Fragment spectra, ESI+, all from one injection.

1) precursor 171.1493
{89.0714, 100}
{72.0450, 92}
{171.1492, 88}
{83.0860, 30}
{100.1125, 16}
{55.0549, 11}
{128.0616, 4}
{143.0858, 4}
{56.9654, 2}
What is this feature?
Ion C9H19N2O+, likely [M+H]+ of C9H18N2O; structure open. Eluted at 209 s.
Peaks: m/z 55.0549 C4H7+ loss of C5H12N2O; m/z 72.0450 C3H6NO+ loss of C6H13N; m/z 83.0860 C6H11+ loss of C3H8N2O; m/z 89.0714 C3H9N2O+ loss of C6H10; m/z 100.1125 C6H14N+ loss of C3H5NO; m/z 171.1492 precursor
Candidates for C9H18N2O [M+H]+, with the chance of each: 3-Cyclohexyl-1,1-dimethylurea, CN(C)C(=O)NC1CCCCC1 0.28; none of these 0.72

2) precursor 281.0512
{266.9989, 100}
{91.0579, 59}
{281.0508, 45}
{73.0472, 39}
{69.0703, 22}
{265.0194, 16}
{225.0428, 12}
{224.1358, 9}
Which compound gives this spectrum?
Reads as siloxane background ion. Eluted at 209 s.

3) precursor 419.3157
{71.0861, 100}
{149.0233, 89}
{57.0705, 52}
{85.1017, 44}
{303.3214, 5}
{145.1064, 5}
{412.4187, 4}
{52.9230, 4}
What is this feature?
Ion C26H43O4+, likely [M+H]+ of C26H42O4; structure open. Class: Benzene and substituted derivatives. Eluted at 209 s.
Peaks: m/z 57.0705 C4H9+; m/z 71.0861 C5H11+; m/z 85.1017 C6H13+; m/z 149.0233 C8H5O3+
Candidates for C26H42O4 [M+H]+, with the chance of each: Diisononyl phthalate, CC(C)CCCCCCOC(=O)c1ccccc1C(=O)OCCCCCCC(C)C 0.30; Bis(3,5,5-trimethylhexyl) phthalate, CC(CCOC(=O)c1ccccc1C(=O)OCCC(C)CC(C)(C)C)CC(C)(C)C 0.05; bis(2,4-dimethylheptyl) benzene-1,2-dicarboxylate, CCCC(C)CC(C)COC(=O)c1ccccc1C(=O)OCC(C)CC(C)CCC 0.03; none of these 0.62

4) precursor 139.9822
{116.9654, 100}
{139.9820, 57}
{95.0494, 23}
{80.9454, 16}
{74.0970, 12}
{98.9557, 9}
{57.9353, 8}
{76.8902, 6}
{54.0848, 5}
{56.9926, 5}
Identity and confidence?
Reads as inorganic or metal-containing ion. Eluted at 212 s.

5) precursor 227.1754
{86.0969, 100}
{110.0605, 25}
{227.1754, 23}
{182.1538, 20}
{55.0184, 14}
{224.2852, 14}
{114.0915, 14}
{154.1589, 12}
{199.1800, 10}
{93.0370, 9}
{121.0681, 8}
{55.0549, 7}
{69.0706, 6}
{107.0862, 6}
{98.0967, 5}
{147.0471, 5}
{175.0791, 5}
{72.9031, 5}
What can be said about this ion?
Tentatively Cyclo(L-leucyl-leucyl), CC(C)CC1NC(=O)C(CC(C)C)NC1=O or a related isomer (C12H22N2O2, [M+H]+). Class: Carboxylic acids and derivatives. Eluted at 212 s.
Peaks: m/z 55.0184 C3H3O+ loss of C9H20N2O; m/z 55.0549 C4H7+ loss of C8H16N2O2; m/z 69.0706 C5H9+ loss of C7H14N2O2; m/z 86.0969 C5H12N+ loss of C7H11NO2; m/z 98.0967 C6H12N+ loss of C6H11NO2; m/z 107.0862 C8H11+ loss of C4H12N2O2; m/z 110.0605 C6H8NO+ loss of C6H15NO; m/z 114.0915 C6H12NO+ loss of C6H11NO; m/z 154.1589 C10H20N+ loss of C2H3NO2; m/z 182.1538 C11H20NO+ loss of CH3NO; m/z 199.1800 C11H23N2O+ loss of CO; m/z 227.1754 precursor
Candidates for C12H22N2O2 [M+H]+, with the chance of each: Cyclo(L-leucyl-leucyl), CC(C)CC1NC(=O)C(CC(C)C)NC1=O 0.54; Cyclo-(Leu-Ile), CCC(C)C1N=C(O)C(CC(C)C)N=C1O 0.14; cyclo(L-isoleucyl-isoleucyl), CCC(C)C1NC(=O)C(C(C)CC)NC1=O 0.04; 3,3,6,6-tetraethylpiperazine-2,5-dione, CCC1(CC)NC(=O)C(CC)(CC)NC1=O 0.04; 3,6-dibutylpiperazine-2,5-dione, CCCCC1NC(=O)C(CCCC)NC1=O 0.03; none of these 0.21

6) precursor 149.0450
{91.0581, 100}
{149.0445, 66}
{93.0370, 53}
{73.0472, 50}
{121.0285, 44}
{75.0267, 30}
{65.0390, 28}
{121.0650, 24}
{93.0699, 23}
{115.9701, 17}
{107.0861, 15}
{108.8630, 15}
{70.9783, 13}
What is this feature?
Tentative composition C5H9O5+. This scan alone may not settle the call. Much of the strong signal is not assigned to this ion. Eluted at 212 s.

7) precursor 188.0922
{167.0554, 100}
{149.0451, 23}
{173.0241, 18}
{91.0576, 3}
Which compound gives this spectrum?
Reads as siloxane background ion. Eluted at 214 s.

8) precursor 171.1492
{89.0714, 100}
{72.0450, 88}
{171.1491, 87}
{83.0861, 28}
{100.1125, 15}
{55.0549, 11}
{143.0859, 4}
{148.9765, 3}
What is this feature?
Ion C9H19N2O+, likely [M+H]+ of C9H18N2O; structure open. Eluted at 214 s.
Peaks: m/z 55.0549 C4H7+ loss of C5H12N2O; m/z 72.0450 C3H6NO+ loss of C6H13N; m/z 83.0861 C6H11+ loss of C3H8N2O; m/z 89.0714 C3H9N2O+ loss of C6H10; m/z 100.1125 C6H14N+ loss of C3H5NO; m/z 171.1491 precursor
Candidates for C9H18N2O [M+H]+, with the chance of each: 3-Cyclohexyl-1,1-dimethylurea, CN(C)C(=O)NC1CCCCC1 0.28; none of these 0.72

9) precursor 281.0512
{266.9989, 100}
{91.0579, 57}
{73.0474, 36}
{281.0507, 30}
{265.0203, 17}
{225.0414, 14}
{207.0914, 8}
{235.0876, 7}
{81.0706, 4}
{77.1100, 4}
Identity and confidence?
Reads as siloxane background ion. Eluted at 214 s.

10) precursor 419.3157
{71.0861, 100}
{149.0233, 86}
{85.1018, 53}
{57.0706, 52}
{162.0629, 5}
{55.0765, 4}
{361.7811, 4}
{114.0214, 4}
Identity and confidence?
Ion C26H43O4+, likely [M+H]+ of C26H42O4; structure open. Class: Benzene and substituted derivatives. Eluted at 214 s.
Peaks: m/z 57.0706 C4H9+; m/z 71.0861 C5H11+; m/z 85.1018 C6H13+; m/z 149.0233 C8H5O3+
Candidates for C26H42O4 [M+H]+, with the chance of each: Diisononyl phthalate, CC(C)CCCCCCOC(=O)c1ccccc1C(=O)OCCCCCCC(C)C 0.30; Bis(3,5,5-trimethylhexyl) phthalate, CC(CCOC(=O)c1ccccc1C(=O)OCCC(C)CC(C)(C)C)CC(C)(C)C 0.05; bis(2,4-dimethylheptyl) benzene-1,2-dicarboxylate, CCCC(C)CC(C)COC(=O)c1ccccc1C(=O)OCC(C)CC(C)CCC 0.03; none of these 0.62

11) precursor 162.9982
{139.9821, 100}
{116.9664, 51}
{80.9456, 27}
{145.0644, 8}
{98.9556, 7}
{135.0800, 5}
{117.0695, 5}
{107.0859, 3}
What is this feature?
Reads as inorganic or metal-containing ion. Eluted at 216 s.

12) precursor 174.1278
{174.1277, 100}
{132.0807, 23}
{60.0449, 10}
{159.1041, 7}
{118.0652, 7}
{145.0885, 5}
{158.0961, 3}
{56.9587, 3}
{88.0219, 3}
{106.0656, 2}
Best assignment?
Likely 2,2,4-Trimethyl-1,2-dihydroquinoline, CC1=CC(C)(C)Nc2ccccc21 (C12H15N, [M+H]+). Class: Quinolines and derivatives. Eluted at 216 s.
Peaks: m/z 106.0656 C7H8N+ loss of C5H8; m/z 118.0652 C8H8N+ loss of C4H8; m/z 132.0807 C9H10N+ loss of C3H6; m/z 145.0885 C10H11N+•; m/z 158.0961 C11H12N+ loss of CH4; m/z 159.1041 C11H13N+•; m/z 174.1277 precursor
Candidates for C12H15N [M+H]+, with the chance of each: 2,2,4-Trimethyl-1,2-dihydroquinoline, CC1=CC(C)(C)Nc2ccccc21 0.82; none of these 0.18

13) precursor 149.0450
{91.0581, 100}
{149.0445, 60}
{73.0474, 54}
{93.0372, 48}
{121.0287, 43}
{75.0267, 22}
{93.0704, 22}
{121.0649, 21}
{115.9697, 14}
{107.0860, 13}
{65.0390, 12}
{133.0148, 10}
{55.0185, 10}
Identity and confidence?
Tentative composition C5H9O5+. This scan alone may not settle the call. Much of the strong signal is not assigned to this ion. Eluted at 217 s.

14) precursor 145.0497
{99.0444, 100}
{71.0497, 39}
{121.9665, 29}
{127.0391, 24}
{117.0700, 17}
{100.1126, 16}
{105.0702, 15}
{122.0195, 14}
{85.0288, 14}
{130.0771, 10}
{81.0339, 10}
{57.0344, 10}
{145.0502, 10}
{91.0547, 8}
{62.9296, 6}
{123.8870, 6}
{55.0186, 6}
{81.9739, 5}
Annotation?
Ion formula C6H9O4+; adduct and structure open. This scan alone may not settle the call. Eluted at 219 s.
Peaks: m/z 55.0186 C3H3O+ loss of C3H6O3; m/z 57.0344 C3H5O+ loss of C3H4O3; m/z 71.0497 C4H7O+ loss of C2H2O3; m/z 81.0339 C5H5O+ loss of CH2O2 + H2O; m/z 85.0288 C4H5O2+ loss of C2H4O2; m/z 99.0444 C5H7O2+ loss of CH2O2; m/z 127.0391 C6H7O3+ loss of H2O; m/z 145.0502 precursor

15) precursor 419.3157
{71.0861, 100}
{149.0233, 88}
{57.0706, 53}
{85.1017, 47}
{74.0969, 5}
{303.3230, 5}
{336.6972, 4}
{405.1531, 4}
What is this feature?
Ion C26H43O4+, likely [M+H]+ of C26H42O4; structure open. Class: Benzene and substituted derivatives. Eluted at 220 s.
Peaks: m/z 57.0706 C4H9+; m/z 71.0861 C5H11+; m/z 85.1017 C6H13+; m/z 149.0233 C8H5O3+
Candidates for C26H42O4 [M+H]+, with the chance of each: Diisononyl phthalate, CC(C)CCCCCCOC(=O)c1ccccc1C(=O)OCCCCCCC(C)C 0.30; Bis(3,5,5-trimethylhexyl) phthalate, CC(CCOC(=O)c1ccccc1C(=O)OCCC(C)CC(C)(C)C)CC(C)(C)C 0.05; bis(2,4-dimethylheptyl) benzene-1,2-dicarboxylate, CCCC(C)CC(C)COC(=O)c1ccccc1C(=O)OCC(C)CC(C)CCC 0.03; none of these 0.62

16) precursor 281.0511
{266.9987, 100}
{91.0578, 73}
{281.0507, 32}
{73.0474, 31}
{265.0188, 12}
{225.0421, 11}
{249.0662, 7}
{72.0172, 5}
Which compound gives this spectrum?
Reads as siloxane background ion. Eluted at 220 s.

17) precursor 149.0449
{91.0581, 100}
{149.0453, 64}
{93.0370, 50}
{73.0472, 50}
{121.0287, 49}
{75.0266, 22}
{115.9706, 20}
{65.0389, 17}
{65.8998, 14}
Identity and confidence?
Tentative composition C5H9O5+. This scan alone may not settle the call. Much of the strong signal is not assigned to this ion. Eluted at 223 s.

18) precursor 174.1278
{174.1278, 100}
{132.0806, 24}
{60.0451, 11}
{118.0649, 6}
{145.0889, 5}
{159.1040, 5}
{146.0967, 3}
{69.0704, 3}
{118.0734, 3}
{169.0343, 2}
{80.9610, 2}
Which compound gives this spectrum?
Likely 2,2,4-Trimethyl-1,2-dihydroquinoline, CC1=CC(C)(C)Nc2ccccc21 (C12H15N, [M+H]+). Class: Quinolines and derivatives. Eluted at 224 s.
Peaks: m/z 69.0704 C5H9+ loss of C7H7N; m/z 118.0649 C8H8N+ loss of C4H8; m/z 132.0806 C9H10N+ loss of C3H6; m/z 145.0889 C10H11N+•; m/z 146.0967 C10H12N+ loss of C2H4; m/z 159.1040 C11H13N+•; m/z 174.1278 precursor
Candidates for C12H15N [M+H]+, with the chance of each: 2,2,4-Trimethyl-1,2-dihydroquinoline, CC1=CC(C)(C)Nc2ccccc21 0.81; none of these 0.19

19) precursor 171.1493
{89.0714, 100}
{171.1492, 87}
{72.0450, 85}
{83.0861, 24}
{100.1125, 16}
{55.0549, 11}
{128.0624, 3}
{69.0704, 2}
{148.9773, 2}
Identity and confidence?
Ion C9H19N2O+, likely [M+H]+ of C9H18N2O; structure open. Eluted at 225 s.
Peaks: m/z 55.0549 C4H7+ loss of C5H12N2O; m/z 72.0450 C3H6NO+ loss of C6H13N; m/z 83.0861 C6H11+ loss of C3H8N2O; m/z 89.0714 C3H9N2O+ loss of C6H10; m/z 100.1125 C6H14N+ loss of C3H5NO; m/z 171.1492 precursor
Candidates for C9H18N2O [M+H]+, with the chance of each: 3-Cyclohexyl-1,1-dimethylurea, CN(C)C(=O)NC1CCCCC1 0.28; none of these 0.72

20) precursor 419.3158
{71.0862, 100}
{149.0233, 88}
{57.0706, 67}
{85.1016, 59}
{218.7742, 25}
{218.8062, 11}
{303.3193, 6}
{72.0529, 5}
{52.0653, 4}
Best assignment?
Ion C26H43O4+, likely [M+H]+ of C26H42O4; structure open. Class: Benzene and substituted derivatives. Eluted at 225 s.
Peaks: m/z 57.0706 C4H9+; m/z 71.0862 C5H11+; m/z 85.1016 C6H13+; m/z 149.0233 C8H5O3+
Candidates for C26H42O4 [M+H]+, with the chance of each: Diisononyl phthalate, CC(C)CCCCCCOC(=O)c1ccccc1C(=O)OCCCCCCC(C)C 0.30; Bis(3,5,5-trimethylhexyl) phthalate, CC(CCOC(=O)c1ccccc1C(=O)OCCC(C)CC(C)(C)C)CC(C)(C)C 0.05; bis(2,4-dimethylheptyl) benzene-1,2-dicarboxylate, CCCC(C)CC(C)COC(=O)c1ccccc1C(=O)OCC(C)CC(C)CCC 0.03; none of these 0.62

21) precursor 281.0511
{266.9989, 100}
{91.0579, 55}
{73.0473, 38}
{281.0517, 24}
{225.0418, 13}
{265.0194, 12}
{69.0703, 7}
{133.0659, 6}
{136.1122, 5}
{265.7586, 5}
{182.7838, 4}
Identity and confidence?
Reads as siloxane background ion. Eluted at 226 s.

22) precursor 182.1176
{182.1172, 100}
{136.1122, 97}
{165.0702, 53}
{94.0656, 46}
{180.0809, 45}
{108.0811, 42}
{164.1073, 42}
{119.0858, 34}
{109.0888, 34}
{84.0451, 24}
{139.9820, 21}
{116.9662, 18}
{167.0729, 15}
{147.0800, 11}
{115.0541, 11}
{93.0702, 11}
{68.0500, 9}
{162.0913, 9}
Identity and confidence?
Ion C10H16NO2+, likely [M+H]+ of C10H15NO2; structure open. Eluted at 227 s.
Peaks: m/z 68.0500 C4H6N+ loss of C6H10O2; m/z 84.0451 C4H6NO+ loss of C6H10O; m/z 93.0702 C7H9+ loss of C3H7NO2; m/z 94.0656 C6H8N+ loss of C4H8O2; m/z 108.0811 C7H10N+ loss of C3H6O2; m/z 115.0541 C9H7+ loss of CH9NO2; m/z 119.0858 C9H11+ loss of CH5NO2; m/z 136.1122 C9H14N+ loss of CH2O2; m/z 147.0800 C10H11O+ loss of H2O + NH3; m/z 164.1073 C10H14NO+ loss of H2O; m/z 182.1172 precursor

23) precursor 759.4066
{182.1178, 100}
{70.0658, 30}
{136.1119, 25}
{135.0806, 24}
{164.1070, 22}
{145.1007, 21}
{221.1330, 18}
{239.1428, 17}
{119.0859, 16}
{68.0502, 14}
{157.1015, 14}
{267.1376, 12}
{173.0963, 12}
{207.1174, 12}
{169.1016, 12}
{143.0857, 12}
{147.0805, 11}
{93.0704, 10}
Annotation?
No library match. Tentative formulas, best first: C40H59N2O12+ (score 0.27, explains 90%). Low-mass fragments fit 169.1016 C13H13+, 164.1070 C10H14NO+, 157.1015 C12H13+, 143.0857 C11H11+, 136.1119 C9H14N+, 135.0806 C9H11O+, 119.0859 C9H11+, 93.0704 C7H9+, 70.0658 C4H8N+. Eluted at 228 s.

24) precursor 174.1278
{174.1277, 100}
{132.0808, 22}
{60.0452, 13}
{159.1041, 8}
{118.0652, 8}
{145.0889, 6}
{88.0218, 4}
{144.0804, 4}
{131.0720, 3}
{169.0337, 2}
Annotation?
Likely 2,2,4-Trimethyl-1,2-dihydroquinoline, CC1=CC(C)(C)Nc2ccccc21 (C12H15N, [M+H]+). Class: Quinolines and derivatives. Eluted at 229 s.
Peaks: m/z 118.0652 C8H8N+ loss of C4H8; m/z 132.0808 C9H10N+ loss of C3H6; m/z 144.0804 C10H10N+ loss of C2H6; m/z 145.0889 C10H11N+•; m/z 159.1041 C11H13N+•; m/z 174.1277 precursor
Candidates for C12H15N [M+H]+, with the chance of each: 2,2,4-Trimethyl-1,2-dihydroquinoline, CC1=CC(C)(C)Nc2ccccc21 0.82; none of these 0.18

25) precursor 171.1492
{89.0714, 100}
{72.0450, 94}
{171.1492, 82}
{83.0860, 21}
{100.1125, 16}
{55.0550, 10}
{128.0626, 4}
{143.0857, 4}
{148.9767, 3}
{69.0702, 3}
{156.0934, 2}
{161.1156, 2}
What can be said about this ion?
Ion C9H19N2O+, likely [M+H]+ of C9H18N2O; structure open. Eluted at 230 s.
Peaks: m/z 55.0550 C4H7+ loss of C5H12N2O; m/z 72.0450 C3H6NO+ loss of C6H13N; m/z 83.0860 C6H11+ loss of C3H8N2O; m/z 89.0714 C3H9N2O+ loss of C6H10; m/z 100.1125 C6H14N+ loss of C3H5NO; m/z 171.1492 precursor
Candidates for C9H18N2O [M+H]+, with the chance of each: 3-Cyclohexyl-1,1-dimethylurea, CN(C)C(=O)NC1CCCCC1 0.28; none of these 0.72

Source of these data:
Listed for the study as a whole: Botrytis cinerea, Bacillus subtilis
MS platform: Q Exactive HF
Sample: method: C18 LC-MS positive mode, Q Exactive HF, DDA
Data set: Botrytis-Bacillus - Interaction
Tags: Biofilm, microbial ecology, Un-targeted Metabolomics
